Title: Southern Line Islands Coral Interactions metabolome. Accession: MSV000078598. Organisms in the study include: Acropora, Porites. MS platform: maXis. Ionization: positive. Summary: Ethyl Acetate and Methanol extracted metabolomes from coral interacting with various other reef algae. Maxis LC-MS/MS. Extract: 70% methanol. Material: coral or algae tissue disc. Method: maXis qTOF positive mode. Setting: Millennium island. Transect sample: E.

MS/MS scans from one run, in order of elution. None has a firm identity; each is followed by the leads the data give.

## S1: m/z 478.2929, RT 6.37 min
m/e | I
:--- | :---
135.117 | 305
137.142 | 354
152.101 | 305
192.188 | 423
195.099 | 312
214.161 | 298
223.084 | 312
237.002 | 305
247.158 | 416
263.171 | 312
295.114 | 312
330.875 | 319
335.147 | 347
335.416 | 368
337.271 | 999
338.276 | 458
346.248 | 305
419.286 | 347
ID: Ion formula probably C23H45NO7P+.

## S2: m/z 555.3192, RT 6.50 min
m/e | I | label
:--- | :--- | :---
98.983 | 80 | 
127.031 | 41 | 
135.114 | 43 | 
185.994 | 46 | 
189.151 | 42 | 
233.088 | 327 | 
239.228 | 79 | 
251.097 | 48 | 
267.208 | 72 | 
289.152 | 999 | C12H27NaO4P+
290.153 | 146 | 
291.111 | 48 | 
291.156 | 65 | 
307.160 | 107 | 
313.269 | 126 | 
341.144 | 42 | 
503.250 | 42 | 
511.306 | 49 | 
ID: Ion formula probably C24H54NaO8P2+. This scan alone may not settle the call. Estimated probability 0.63.

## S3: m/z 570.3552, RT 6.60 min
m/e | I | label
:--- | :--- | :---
105.115 | 344 | 
173.079 | 310 | C8H13O4+
184.071 | 999 | C5H15NO4P+
184.943 | 297 | 
185.072 | 297 | 
242.280 | 371 | 
290.154 | 297 | 
291.090 | 304 | 
306.210 | 290 | 
313.264 | 304 | 
345.135 | 304 | 
354.291 | 324 | 
388.896 | 283 | 
392.839 | 290 | 
401.255 | 290 | 
402.164 | 277 | C18H29NO7P+
419.172 | 304 | 
570.361 | 283 | C30H53NO7P+ (precursor)
ID: Ion formula probably C30H53NO7P+. Estimated probability 0.58.

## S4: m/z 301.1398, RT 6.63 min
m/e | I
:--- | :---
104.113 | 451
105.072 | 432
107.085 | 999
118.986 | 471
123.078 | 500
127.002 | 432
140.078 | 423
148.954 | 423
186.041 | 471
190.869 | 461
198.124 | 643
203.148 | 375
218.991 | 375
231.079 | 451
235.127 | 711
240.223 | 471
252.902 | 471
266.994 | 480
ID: Ion formula probably C16H22NaO4+. This ion alone may not settle the call. Much of the strong signal is not assigned to this ion.

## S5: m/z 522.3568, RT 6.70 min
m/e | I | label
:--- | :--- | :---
104.105 | 483 | C5H14NO+
125.000 | 176 | C2H6O4P+
184.071 | 999 | C5H15NO4P+
185.085 | 105 | 
189.092 | 98 | C12H13O2+
236.145 | 186 | C17H18N+
237.119 | 119 | 
237.149 | 92 | 
258.107 | 151 | 
269.162 | 90 | 
302.014 | 104 | 
310.155 | 94 | 
319.065 | 94 | 
351.151 | 102 | 
353.853 | 98 | 
365.703 | 98 | 
401.810 | 92 | 
504.362 | 109 | 
ID: Ion formula probably C26H53NO7P+. Likely class: Glycerophospholipids. Estimated probability 0.83.

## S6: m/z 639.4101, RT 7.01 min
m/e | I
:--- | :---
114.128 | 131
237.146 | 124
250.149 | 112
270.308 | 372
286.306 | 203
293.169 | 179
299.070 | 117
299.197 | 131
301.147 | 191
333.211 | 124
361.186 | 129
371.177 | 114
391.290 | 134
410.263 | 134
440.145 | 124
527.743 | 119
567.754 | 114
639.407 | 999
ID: Ion formula probably C33H60NaO10+. This ion alone may not settle the call.

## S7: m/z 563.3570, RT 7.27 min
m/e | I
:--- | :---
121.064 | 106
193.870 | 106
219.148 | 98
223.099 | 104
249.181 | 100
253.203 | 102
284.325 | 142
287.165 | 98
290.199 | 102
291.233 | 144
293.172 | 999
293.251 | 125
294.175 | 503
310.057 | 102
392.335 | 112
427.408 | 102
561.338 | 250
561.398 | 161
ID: Ion formula probably C30H52NaO8+. This scan alone may not settle the call.

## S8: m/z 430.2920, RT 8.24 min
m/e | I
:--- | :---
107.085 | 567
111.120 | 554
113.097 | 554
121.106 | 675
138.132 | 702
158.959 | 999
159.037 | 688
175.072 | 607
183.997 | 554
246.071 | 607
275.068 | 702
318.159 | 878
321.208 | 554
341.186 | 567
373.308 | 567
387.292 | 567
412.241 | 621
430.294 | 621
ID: Ion formula probably C24H41NNaO4+. This ion alone may not settle the call. Much of the strong signal is not assigned to this ion.

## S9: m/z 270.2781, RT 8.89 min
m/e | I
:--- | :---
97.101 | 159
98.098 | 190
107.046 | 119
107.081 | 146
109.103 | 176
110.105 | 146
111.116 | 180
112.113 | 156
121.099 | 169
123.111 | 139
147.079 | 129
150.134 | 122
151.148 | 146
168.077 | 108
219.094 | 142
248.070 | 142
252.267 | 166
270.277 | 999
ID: Ion formula probably C17H36NO+.

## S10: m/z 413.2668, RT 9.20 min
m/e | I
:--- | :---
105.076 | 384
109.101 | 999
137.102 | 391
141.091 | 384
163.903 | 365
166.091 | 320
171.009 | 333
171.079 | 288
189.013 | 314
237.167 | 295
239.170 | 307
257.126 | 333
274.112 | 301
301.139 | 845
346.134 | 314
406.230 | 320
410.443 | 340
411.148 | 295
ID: Ion formula probably C24H38NaO4+. Much of the strong signal is not assigned to this ion.

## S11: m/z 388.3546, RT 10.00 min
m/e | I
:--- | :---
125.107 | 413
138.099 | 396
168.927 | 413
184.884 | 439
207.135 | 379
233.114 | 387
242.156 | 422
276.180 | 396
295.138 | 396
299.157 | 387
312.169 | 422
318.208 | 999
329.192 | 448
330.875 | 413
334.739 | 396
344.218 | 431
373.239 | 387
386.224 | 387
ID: Ion formula probably C24H47NNaO+. This ion alone may not settle the call. Much of the strong signal is not assigned to this ion.
